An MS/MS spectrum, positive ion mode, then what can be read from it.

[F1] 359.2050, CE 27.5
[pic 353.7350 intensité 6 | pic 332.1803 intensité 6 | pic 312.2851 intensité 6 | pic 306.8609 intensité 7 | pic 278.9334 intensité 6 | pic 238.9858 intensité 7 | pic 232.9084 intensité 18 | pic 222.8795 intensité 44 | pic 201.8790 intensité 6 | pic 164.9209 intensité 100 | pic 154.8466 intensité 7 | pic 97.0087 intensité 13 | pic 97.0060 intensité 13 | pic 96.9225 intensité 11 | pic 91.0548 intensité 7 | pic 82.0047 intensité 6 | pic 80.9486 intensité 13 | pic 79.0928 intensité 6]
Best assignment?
Ion formula probably C21H28NO4+. What was isolated is the M+1 isotope of that ion. The spectrum may be mixed. Retention 84 s.

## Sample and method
Species: Homo sapiens
MS platform: Thermo Q Exactive Orbitrap
Preparation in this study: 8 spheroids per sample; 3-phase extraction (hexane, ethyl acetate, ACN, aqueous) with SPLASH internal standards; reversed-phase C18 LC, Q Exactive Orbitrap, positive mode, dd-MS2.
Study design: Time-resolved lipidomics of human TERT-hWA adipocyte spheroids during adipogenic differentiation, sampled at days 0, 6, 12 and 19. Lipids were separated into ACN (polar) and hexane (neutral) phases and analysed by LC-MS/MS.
Strain: TERT-hWA
Method: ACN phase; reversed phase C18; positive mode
Material: Adipocyte spheroids
Extract: ACN phase
Time: day 0
Treatment: adipogenic differentiation cocktail
Data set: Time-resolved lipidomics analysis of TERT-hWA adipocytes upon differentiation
